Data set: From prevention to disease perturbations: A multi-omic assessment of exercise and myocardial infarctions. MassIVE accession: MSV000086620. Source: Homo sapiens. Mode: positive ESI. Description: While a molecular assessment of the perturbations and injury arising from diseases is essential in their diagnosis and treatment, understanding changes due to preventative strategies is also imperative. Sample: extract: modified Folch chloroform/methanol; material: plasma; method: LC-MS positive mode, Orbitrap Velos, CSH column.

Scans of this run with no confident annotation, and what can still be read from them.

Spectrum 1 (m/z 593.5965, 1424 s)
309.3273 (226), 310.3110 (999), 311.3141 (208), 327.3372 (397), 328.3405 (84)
[M+H]+ of C38H76N2O2; probably CCCCCCCCCCCCCCCCCC(=O)NCCNC(=O)CCCCCCCCCCCCCCCCC or a near isomer. (p = 0.75).
Ranked candidates for C38H76N2O2 [M+H]+: CCCCCCCCCCCCCCCCCC(=O)NCCNC(=O)CCCCCCCCCCCCCCCCC, p=0.75 | something else, p=0.25
Peak assignments: m/z 327.3372 C20H43N2O+ | m/z 310.3110 C20H40NO+ | m/z 309.3273 C20H41N2+

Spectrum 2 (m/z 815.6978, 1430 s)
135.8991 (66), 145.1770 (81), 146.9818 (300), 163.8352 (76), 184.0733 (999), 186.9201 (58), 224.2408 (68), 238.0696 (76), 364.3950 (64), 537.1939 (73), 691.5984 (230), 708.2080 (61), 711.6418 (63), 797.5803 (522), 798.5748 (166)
Tentative composition C47H96N2O6P+. This scan alone may not settle the call. (p = 0.87).
Peak assignments: m/z 691.5984 C40H84O6P+ | m/z 364.3950 C25H50N+ | m/z 184.0733 C5H15NO4P+

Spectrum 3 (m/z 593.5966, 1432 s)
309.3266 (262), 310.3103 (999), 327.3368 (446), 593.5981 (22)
[M+H]+ of C38H76N2O2; probably CCCCCCCCCCCCCCCCCC(=O)NCCNC(=O)CCCCCCCCCCCCCCCCC or a near isomer. Likely class: Fatty Acyls. (p = 0.75).
Ranked candidates for C38H76N2O2 [M+H]+: CCCCCCCCCCCCCCCCCC(=O)NCCNC(=O)CCCCCCCCCCCCCCCCC, p=0.75 | something else, p=0.25
Peak assignments: m/z 593.5981 C38H77N2O2+ (precursor) | m/z 327.3368 C20H43N2O+ | m/z 310.3103 C20H40NO+ | m/z 309.3266 C20H41N2+

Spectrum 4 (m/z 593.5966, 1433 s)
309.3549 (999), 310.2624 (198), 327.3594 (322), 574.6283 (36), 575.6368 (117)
Tentative composition C38H77N2O2+. This scan alone may not settle the call. Some main peaks are unassigned, so the spectrum may be mixed.

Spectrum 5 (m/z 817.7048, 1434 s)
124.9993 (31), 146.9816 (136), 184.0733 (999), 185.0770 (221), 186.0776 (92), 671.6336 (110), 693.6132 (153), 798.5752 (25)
Tentative composition C47H96N2O6P+. The selected precursor is its M+2 isotope peak. (p = 0.60)

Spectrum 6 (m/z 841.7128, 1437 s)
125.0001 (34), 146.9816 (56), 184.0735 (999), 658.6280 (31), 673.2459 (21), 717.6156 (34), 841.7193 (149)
Probably SM 44:2;O2, C49H97N2O6P, as [M+H]+. This scan alone may not settle the call. (p = 0.81).
Peak assignments: m/z 841.7193 C49H98N2O6P+ (precursor) | m/z 184.0735 C5H15NO4P+

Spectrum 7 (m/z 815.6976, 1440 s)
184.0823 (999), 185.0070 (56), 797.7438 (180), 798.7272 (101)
Tentative composition C47H96N2O6P+. This scan alone may not settle the call.

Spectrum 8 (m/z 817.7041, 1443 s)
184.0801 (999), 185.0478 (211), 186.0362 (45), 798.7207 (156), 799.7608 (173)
Tentative composition C47H96N2O6P+. The selected precursor is its M+2 isotope peak.

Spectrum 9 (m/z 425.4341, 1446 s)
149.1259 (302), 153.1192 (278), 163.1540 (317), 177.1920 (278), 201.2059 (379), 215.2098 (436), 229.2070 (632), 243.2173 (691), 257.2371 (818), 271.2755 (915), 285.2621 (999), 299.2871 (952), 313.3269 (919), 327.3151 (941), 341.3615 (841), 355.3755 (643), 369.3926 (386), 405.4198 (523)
Tentative composition C28H57O2+. Some main peaks are unassigned, so the spectrum may be mixed.

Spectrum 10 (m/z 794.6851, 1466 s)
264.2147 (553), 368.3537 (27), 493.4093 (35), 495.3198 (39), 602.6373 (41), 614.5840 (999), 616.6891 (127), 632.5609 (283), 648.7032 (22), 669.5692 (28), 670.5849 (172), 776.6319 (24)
Ion C48H92NO7+, likely [M+H-H2O]+ of C48H93NO8; structure open. Likely class: Sphingolipids. This scan alone may not settle the call. (p = 0.92).
Peak assignments: m/z 632.5609 C40H74NO4+

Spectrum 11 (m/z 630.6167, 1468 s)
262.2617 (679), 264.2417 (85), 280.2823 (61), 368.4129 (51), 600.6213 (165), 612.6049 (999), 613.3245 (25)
Tentative composition C42H80NO2+. This scan alone may not settle the call.

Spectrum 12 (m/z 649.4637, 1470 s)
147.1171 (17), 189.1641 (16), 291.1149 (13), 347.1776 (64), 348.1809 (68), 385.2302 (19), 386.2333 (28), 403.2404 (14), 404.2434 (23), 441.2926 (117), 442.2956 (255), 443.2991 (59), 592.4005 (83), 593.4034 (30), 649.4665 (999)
Tentative composition C42H64O3P+. The selected precursor is its M+2 isotope peak.

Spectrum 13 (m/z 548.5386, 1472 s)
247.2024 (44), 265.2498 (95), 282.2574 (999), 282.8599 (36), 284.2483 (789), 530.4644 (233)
Tentative composition C36H70NO2+. This scan alone may not settle the call.

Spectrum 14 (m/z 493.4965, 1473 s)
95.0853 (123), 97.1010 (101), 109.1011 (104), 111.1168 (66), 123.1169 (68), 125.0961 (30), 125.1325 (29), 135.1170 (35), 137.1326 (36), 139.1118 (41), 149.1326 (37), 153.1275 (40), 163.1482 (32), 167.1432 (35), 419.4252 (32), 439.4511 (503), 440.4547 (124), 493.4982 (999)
Tentative composition C33H65O2+. This scan alone may not settle the call. (p = 0.72).
Peak assignments: m/z 493.4982 C33H65O2+ (precursor) | m/z 439.4511 C29H59O2+ | m/z 419.4252 C29H55O+ | m/z 167.1432 C11H19O+ | m/z 163.1482 C12H19+ | m/z 153.1275 C10H17O+ | m/z 149.1326 C11H17+ | m/z 139.1118 C9H15O+ | m/z 137.1326 C10H17+ | m/z 135.1170 C10H15+ | m/z 125.1325 C9H17+ | m/z 125.0961 C8H13O+ | m/z 123.1169 C9H15+ | m/z 111.1168 C8H15+ | m/z 109.1011 C8H13+ | m/z 97.1010 C7H13+ | m/z 95.0853 C7H11+

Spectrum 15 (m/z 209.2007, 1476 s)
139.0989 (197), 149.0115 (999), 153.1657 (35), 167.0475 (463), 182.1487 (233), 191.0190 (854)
Ion formula C13H25N2+; adduct and structure open. This scan alone may not settle the call. Some main peaks are unassigned, so the spectrum may be mixed.

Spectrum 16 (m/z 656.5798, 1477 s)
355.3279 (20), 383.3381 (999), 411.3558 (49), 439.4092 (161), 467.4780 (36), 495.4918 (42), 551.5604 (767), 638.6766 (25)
Ion formula C39H78NO6+; adduct and structure open. This scan alone may not settle the call. (p = 0.98).
Peak assignments: m/z 495.4918 C36H63+

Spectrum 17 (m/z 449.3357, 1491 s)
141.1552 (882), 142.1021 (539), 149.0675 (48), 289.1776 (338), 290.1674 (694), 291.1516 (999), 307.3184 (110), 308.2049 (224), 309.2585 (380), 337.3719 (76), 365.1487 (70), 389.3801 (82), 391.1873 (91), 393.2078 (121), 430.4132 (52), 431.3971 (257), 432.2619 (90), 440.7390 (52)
Tentative composition C26H45N2O4+. This scan alone may not settle the call. Some main peaks are unassigned, so the spectrum may be mixed.

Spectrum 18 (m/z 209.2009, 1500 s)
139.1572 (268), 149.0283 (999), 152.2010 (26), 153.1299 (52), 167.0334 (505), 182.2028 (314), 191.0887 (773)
Ion formula C13H25N2+; adduct and structure open. This scan alone may not settle the call. Some main peaks are unassigned, so the spectrum may be mixed.

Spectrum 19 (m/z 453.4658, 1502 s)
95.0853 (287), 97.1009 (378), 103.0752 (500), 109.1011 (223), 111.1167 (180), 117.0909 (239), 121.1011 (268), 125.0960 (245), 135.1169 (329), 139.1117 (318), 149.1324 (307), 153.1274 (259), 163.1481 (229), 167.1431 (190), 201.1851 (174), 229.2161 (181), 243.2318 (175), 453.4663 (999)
Tentative composition C30H61O2+. (p = 0.81).
Peak assignments: m/z 453.4663 C30H61O2+ (precursor) | m/z 243.2318 C15H31O2+ | m/z 229.2161 C14H29O2+ | m/z 201.1851 C12H25O2+ | m/z 167.1431 C11H19O+ | m/z 163.1481 C12H19+ | m/z 153.1274 C10H17O+ | m/z 149.1324 C11H17+ | m/z 139.1117 C9H15O+ | m/z 135.1169 C10H15+ | m/z 125.0960 C8H13O+ | m/z 121.1011 C9H13+ | m/z 117.0909 C6H13O2+ | m/z 111.1167 C8H15+ | m/z 109.1011 C8H13+ | m/z 103.0752 C5H11O2+ | m/z 97.1009 C7H13+ | m/z 95.0853 C7H11+

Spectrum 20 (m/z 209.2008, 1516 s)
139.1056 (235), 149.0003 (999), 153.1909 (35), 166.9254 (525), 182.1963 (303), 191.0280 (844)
Ion formula C13H25N2+; adduct and structure open. This scan alone may not settle the call. Some main peaks are unassigned, so the spectrum may be mixed.

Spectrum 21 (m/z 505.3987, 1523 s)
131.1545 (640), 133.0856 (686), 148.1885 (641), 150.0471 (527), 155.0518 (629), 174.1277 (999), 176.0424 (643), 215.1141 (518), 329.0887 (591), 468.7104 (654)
Tentative composition C30H53N2O4+. This scan alone may not settle the call.

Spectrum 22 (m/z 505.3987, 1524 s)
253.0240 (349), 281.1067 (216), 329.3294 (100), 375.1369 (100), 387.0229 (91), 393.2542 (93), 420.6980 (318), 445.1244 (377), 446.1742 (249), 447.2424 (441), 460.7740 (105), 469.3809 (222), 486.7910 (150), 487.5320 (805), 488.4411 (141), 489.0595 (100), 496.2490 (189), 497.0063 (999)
Tentative composition C30H53N2O4+. This scan alone may not settle the call.

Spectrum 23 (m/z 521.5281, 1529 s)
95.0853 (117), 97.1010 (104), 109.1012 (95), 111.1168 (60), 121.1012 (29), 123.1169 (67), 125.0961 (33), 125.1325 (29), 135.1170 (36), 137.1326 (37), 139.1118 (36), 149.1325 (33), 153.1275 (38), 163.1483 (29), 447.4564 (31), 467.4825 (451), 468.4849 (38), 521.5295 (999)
Formula candidates: C35H69O2+, score 0.89. If C35H69O2+: fragment formulas: 467.4825 C31H63O2+, 447.4564 C31H59O+, 163.1483 C12H19+, 153.1275 C10H17O+, 149.1325 C11H17+, 139.1118 C9H15O+, 137.1326 C10H17+, 135.1170 C10H15+, 125.1325 C9H17+, 125.0961 C8H13O+, 123.1169 C9H15+, 121.1012 C9H13+, 111.1168 C8H15+, 109.1012 C8H13+, 97.1010 C7H13+, 95.0853 C7H11+.

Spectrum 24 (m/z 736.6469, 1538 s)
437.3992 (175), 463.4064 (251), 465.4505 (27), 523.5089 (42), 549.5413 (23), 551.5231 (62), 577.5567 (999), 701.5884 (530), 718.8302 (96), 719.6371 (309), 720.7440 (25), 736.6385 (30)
Tentative composition C45H86NO6+.
Peak assignments: m/z 736.6385 C45H86NO6+ (precursor) | m/z 577.5567 C38H73O3+ | m/z 523.5089 C34H67O3+ | m/z 437.3992 C28H53O3+

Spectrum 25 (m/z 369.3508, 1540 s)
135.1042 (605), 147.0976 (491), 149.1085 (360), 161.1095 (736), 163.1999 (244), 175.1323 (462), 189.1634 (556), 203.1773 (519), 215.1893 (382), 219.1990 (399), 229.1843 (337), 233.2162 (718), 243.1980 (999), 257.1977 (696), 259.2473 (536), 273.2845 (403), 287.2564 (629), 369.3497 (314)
Tentative composition C27H45+. This scan alone may not settle the call. Some main peaks are unassigned, so the spectrum may be mixed.
